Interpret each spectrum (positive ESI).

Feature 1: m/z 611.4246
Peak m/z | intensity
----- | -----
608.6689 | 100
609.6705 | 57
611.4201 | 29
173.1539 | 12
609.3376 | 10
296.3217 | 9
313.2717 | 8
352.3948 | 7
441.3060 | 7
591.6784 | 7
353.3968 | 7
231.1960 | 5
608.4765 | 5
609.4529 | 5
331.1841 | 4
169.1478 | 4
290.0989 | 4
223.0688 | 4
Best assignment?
Tentative composition C36H60NaO6+. This scan alone may not settle the call. Some main peaks are unassigned, so the spectrum may be mixed. It comes off at 8.8 min.

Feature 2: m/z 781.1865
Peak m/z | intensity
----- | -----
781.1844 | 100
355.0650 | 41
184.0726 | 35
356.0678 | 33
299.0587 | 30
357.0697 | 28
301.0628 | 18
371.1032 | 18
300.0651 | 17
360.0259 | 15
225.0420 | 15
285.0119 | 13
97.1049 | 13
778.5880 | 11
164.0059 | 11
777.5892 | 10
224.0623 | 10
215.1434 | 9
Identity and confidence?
Reads as siloxane background ion. This scan alone may not settle the call. Estimated probability 0.92. It comes off at 8.8 min.

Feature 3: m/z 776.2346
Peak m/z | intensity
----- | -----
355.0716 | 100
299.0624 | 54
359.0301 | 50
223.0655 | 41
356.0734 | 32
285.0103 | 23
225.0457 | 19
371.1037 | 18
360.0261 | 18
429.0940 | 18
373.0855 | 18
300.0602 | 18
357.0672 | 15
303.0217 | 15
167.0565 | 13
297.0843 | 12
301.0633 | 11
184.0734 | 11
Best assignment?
Reads as siloxane background ion. Estimated probability 0.95. It comes off at 8.9 min.

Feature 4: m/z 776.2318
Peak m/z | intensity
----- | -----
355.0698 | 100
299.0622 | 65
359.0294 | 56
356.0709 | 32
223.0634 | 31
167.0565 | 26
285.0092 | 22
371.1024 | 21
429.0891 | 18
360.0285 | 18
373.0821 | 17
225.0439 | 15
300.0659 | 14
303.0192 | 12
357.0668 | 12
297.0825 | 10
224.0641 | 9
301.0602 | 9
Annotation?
Reads as siloxane background ion. Estimated probability 0.95. It comes off at 9.0 min.

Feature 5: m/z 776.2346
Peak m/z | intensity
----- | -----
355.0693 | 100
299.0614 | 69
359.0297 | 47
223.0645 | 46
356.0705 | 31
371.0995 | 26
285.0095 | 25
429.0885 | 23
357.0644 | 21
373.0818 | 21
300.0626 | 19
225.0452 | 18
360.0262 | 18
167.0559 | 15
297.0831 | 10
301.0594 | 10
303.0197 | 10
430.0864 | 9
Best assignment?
Reads as siloxane background ion. Estimated probability 0.95. It comes off at 9.0 min.

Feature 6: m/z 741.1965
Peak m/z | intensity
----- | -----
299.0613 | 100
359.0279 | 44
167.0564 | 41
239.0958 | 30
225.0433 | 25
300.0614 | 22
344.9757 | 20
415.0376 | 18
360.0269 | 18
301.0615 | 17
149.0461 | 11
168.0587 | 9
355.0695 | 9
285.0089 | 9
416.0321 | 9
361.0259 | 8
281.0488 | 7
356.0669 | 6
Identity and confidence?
Reads as siloxane background ion. Estimated probability 0.95. It comes off at 9.0 min.

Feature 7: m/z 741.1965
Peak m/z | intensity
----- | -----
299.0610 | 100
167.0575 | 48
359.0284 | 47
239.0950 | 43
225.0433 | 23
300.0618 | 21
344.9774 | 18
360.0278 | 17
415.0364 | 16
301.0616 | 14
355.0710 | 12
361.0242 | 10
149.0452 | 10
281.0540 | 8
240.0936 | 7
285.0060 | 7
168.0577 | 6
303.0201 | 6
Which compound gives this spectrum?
Reads as siloxane background ion. Estimated probability 0.95. It comes off at 9.0 min.

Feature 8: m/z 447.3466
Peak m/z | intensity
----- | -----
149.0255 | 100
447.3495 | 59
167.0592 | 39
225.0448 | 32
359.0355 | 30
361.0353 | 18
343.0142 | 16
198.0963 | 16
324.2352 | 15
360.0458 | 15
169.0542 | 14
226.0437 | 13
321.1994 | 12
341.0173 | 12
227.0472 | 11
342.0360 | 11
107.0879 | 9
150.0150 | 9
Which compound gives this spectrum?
Tentative composition C28H47O4+. Some main peaks are unassigned, so the spectrum may be mixed. It comes off at 9.1 min.

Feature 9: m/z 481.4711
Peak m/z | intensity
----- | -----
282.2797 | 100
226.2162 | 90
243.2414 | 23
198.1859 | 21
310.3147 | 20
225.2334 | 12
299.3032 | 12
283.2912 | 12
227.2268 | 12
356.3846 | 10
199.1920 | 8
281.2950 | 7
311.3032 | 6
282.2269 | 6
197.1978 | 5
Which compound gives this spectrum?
Tentative formulas, best first: C30H61N2O2+ 0.21. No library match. It comes off at 9.1 min.

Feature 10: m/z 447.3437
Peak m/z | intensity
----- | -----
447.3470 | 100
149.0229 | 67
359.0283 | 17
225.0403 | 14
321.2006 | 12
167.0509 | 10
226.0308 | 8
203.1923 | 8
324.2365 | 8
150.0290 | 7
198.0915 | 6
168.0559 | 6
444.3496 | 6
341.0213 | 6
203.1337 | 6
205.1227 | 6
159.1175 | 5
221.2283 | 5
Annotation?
Tentative composition C28H47O4+. This scan alone may not settle the call. It comes off at 9.1 min.

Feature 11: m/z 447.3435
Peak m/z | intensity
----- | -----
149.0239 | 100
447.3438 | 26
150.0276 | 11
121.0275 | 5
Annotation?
Tentative composition C28H47O4+. This scan alone may not settle the call. Estimated probability 0.80. It comes off at 9.2 min.

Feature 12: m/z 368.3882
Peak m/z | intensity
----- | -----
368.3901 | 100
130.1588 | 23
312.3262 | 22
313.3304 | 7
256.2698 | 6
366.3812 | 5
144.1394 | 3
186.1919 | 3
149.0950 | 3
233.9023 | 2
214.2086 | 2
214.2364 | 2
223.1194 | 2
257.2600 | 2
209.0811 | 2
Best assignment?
Losses from the precursor: C4H8 to 312.3262. Tentative composition C24H50NO+. This scan alone may not settle the call. Estimated probability 0.79. It comes off at 9.2 min.

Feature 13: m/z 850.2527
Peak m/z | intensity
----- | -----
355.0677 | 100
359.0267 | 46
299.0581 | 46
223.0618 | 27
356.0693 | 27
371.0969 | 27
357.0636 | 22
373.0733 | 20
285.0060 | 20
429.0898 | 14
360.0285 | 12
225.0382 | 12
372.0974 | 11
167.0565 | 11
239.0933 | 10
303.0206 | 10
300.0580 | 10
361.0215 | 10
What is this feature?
Reads as siloxane background ion. Estimated probability 0.95. It comes off at 9.3 min.

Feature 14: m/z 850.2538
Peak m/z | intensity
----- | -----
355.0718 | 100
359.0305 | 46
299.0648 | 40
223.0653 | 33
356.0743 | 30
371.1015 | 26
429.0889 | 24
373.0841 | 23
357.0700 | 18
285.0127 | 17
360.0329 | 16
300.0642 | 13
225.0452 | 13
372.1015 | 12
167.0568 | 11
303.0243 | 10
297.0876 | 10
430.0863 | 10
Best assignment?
Reads as siloxane background ion. Estimated probability 0.95. It comes off at 9.4 min.

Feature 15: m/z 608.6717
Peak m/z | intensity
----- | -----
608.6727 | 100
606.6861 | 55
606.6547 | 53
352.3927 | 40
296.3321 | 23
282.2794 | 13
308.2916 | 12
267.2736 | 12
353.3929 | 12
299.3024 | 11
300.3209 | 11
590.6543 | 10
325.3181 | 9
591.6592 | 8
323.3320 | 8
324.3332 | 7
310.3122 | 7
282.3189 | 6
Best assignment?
Tentative composition C41H86NO+. This scan alone may not settle the call. It comes off at 9.4 min.

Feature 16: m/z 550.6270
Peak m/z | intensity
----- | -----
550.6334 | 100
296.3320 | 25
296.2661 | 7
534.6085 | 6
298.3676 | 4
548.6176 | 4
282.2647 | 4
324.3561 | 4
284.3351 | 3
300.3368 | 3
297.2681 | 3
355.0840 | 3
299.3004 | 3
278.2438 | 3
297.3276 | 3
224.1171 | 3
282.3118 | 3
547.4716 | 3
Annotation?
Tentative composition C38H80N+. It comes off at 9.4 min.

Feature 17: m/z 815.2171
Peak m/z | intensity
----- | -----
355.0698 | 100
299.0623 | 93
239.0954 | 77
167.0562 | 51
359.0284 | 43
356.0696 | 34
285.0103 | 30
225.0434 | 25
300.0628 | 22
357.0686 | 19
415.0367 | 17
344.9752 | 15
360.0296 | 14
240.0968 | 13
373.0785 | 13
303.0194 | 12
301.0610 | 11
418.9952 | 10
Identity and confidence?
Reads as siloxane background ion. Estimated probability 0.95. It comes off at 9.4 min.

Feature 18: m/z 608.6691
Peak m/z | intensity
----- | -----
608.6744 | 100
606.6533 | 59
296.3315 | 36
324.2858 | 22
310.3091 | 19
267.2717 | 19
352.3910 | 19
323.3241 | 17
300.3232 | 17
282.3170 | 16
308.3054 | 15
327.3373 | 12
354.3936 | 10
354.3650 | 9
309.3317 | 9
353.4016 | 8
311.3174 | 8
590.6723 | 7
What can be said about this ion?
Tentative composition C41H86NO+. It comes off at 9.6 min.

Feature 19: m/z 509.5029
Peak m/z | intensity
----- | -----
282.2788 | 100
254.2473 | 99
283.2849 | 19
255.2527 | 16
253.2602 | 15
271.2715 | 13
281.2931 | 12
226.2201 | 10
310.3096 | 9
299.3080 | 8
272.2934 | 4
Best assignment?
Tentative formulas, best first: C32H65N2O2+ 0.36. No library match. It comes off at 9.6 min.

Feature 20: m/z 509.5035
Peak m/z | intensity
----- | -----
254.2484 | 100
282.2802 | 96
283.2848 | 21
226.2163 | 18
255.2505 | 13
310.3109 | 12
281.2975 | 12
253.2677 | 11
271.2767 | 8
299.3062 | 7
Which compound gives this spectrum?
[M+H]+ of C32H64N2O2; a weak lead is N-[2-(tetradecanoylamino)ethyl]hexadecanamide, CCCCCCCCCCCCCCCC(=O)NCCNC(=O)CCCCCCCCCCCCC or something close to it. Likely class: Fatty Acyls. Estimated probability 0.50. It comes off at 9.7 min.
Structure candidates for C32H64N2O2 [M+H]+, most likely first: N-[2-(tetradecanoylamino)ethyl]hexadecanamide, CCCCCCCCCCCCCCCC(=O)NCCNC(=O)CCCCCCCCCCCCC (0.50) | something else (0.50)

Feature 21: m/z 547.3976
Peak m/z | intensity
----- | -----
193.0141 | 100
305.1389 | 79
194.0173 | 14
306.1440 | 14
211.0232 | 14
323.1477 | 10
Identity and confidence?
Ion C33H55O6+, likely [M+H]+ of C33H54O6; structure open. Likely class: Benzene and substituted derivatives. Estimated probability 0.97. It comes off at 9.8 min.
Structure candidates for C33H54O6 [M+H]+, most likely first: Tris(2-ethylhexyl)trimellitate, CCCCC(CC)COC(=O)c1ccc(C(=O)OCC(CC)CCCC)c(C(=O)OCC(CC)CCCC)c1 (0.27) | trioctyl benzene-1,2,4-tricarboxylate, CCCCCCCCOC(=O)c1ccc(C(=O)OCCCCCCCC)c(C(=O)OCCCCCCCC)c1 (0.19) | tris(6-methylheptyl) benzene-1,2,4-tricarboxylate, CC(C)CCCCCOC(=O)c1ccc(C(=O)OCCCCCC(C)C)c(C(=O)OCCCCCC(C)C)c1 (0.05) | trioctan-2-yl benzene-1,2,4-tricarboxylate, CCCCCCC(C)OC(=O)c1ccc(C(=O)OC(C)CCCCCC)c(C(=O)OC(C)CCCCCC)c1 (0.04) | something else (0.45)

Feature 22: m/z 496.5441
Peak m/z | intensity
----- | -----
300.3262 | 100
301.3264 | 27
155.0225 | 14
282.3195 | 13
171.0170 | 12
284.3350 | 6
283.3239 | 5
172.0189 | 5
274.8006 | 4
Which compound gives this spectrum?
The ion is C33H70NO+. This scan alone may not settle the call. Estimated probability 0.90. It comes off at 9.8 min.

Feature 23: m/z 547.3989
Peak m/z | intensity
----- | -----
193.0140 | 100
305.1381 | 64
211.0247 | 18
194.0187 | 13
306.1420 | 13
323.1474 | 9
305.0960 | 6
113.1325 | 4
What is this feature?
Ion C33H55O6+, likely [M+H]+ of C33H54O6; structure open. Likely class: Benzene and substituted derivatives. Estimated probability 0.95. It comes off at 9.8 min.
Structure candidates for C33H54O6 [M+H]+, most likely first: Tris(2-ethylhexyl)trimellitate, CCCCC(CC)COC(=O)c1ccc(C(=O)OCC(CC)CCCC)c(C(=O)OCC(CC)CCCC)c1 (0.27) | trioctyl benzene-1,2,4-tricarboxylate, CCCCCCCCOC(=O)c1ccc(C(=O)OCCCCCCCC)c(C(=O)OCCCCCCCC)c1 (0.19) | tris(6-methylheptyl) benzene-1,2,4-tricarboxylate, CC(C)CCCCCOC(=O)c1ccc(C(=O)OCCCCCC(C)C)c(C(=O)OCCCCCC(C)C)c1 (0.05) | trioctan-2-yl benzene-1,2,4-tricarboxylate, CCCCCCC(C)OC(=O)c1ccc(C(=O)OC(C)CCCCCC)c(C(=O)OC(C)CCCCCC)c1 (0.04) | something else (0.45)

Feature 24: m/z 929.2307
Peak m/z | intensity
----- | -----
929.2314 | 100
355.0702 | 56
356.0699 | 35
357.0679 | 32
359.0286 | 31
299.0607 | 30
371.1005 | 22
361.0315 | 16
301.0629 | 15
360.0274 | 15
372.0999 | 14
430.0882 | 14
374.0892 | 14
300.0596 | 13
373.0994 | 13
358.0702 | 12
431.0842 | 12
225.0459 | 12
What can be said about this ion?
Reads as siloxane background ion. Estimated probability 0.95. It comes off at 9.8 min.

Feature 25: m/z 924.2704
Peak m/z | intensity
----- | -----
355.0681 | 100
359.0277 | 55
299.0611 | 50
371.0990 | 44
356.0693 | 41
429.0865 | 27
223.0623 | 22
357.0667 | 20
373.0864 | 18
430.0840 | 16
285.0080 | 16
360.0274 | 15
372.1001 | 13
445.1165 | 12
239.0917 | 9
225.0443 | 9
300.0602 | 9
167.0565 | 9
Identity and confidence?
Reads as siloxane background ion. Estimated probability 0.95. It comes off at 9.8 min.

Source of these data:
Mass spectrometer: maXis
Method: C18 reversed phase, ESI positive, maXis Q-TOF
Run type: blank
Study: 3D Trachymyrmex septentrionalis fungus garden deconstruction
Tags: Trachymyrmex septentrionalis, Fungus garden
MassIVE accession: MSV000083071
